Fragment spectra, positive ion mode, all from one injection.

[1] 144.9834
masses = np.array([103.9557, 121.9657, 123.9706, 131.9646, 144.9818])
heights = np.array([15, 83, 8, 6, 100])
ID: The ion is C5H2N2NaS+. A better scan would help confirm this. Eluted at 582 s.

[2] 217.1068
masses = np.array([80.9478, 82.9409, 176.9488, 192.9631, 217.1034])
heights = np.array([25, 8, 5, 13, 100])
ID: Reads as inorganic or metal-containing ion. A better scan would help confirm this. Confidence 0.76. Eluted at 582 s.

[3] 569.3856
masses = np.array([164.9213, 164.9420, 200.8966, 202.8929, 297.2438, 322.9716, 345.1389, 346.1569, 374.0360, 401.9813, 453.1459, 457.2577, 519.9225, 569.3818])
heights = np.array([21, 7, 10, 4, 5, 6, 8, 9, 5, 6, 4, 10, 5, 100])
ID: The ion is C33H54NaO6+. Another ion of the same compound would help confirm this. Eluted at 584 s.

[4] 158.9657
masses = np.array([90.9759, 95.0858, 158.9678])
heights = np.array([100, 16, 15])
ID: Reads as salt cluster ion (C2H2O4Na3+). A better scan would help confirm this. Confidence 0.95. Eluted at 588 s.

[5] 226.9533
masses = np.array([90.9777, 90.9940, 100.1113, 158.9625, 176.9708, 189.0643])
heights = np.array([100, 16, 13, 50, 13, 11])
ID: Reads as salt cluster ion (C3HO4F3Na3+). A better scan would help confirm this. Confidence 0.95. Eluted at 591 s.

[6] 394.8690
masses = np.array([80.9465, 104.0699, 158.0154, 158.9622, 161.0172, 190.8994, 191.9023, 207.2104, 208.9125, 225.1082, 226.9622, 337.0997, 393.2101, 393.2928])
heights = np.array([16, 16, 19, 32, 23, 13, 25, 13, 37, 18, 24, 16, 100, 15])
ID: Reads as inorganic or metal-containing ion. A better scan would help confirm this. Confidence 0.78. Eluted at 592 s.

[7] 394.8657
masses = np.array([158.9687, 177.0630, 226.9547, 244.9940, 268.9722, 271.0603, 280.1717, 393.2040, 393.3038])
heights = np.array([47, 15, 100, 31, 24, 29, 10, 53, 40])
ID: Reads as salt cluster ion (C3H7O8Cl2Na5K+). Confidence 0.96. Eluted at 594 s.

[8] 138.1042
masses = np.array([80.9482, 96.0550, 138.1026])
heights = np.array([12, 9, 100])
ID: Tentative composition C7H12N3+. A better scan would help confirm this. Eluted at 594 s.

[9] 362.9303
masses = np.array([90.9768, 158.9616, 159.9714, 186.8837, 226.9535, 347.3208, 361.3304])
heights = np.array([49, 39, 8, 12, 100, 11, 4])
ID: Reads as salt cluster ion (C2H9O10SNa6+). Confidence 0.97. Eluted at 595 s.

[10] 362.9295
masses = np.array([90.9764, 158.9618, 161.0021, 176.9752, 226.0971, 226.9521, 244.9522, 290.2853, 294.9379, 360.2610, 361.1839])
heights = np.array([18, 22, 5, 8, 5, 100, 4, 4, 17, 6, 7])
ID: Reads as inorganic or metal-containing ion. A better scan would help confirm this. Confidence 0.58. Eluted at 597 s.

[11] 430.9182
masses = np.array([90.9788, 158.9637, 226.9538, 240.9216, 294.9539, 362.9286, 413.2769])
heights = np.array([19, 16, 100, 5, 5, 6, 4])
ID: Reads as inorganic or metal-containing ion. Confidence 0.80. Eluted at 597 s.

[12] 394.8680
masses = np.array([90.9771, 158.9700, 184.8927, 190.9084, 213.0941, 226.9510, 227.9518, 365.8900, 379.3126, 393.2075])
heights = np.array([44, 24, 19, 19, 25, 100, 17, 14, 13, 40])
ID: Reads as inorganic or metal-containing ion. A better scan would help confirm this. Confidence 0.75. Eluted at 597 s.

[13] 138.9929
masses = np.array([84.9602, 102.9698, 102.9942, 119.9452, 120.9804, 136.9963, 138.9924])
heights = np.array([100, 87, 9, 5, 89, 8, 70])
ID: Reads as calcium adduct ion (CaCH7O5+). Confidence 0.79. Eluted at 601 s.

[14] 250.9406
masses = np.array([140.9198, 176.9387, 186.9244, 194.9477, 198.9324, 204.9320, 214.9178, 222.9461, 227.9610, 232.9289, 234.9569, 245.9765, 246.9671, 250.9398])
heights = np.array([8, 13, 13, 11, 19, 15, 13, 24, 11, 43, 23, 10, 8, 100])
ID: Reads as inorganic or metal-containing ion. Confidence 0.80. Eluted at 601 s.

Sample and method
Species: Homo sapiens
Instrument: maXis
Preparation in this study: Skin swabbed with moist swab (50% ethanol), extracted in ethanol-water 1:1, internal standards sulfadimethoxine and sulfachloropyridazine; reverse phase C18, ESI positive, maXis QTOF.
This injection: clinical group: healthy; material: facial skin swab; extract: ethanol-water 1:1; method: C18 reverse phase, ESI positive, maXis
Data set: Shiseido skin samples
Tags: skin, beauty products
Repository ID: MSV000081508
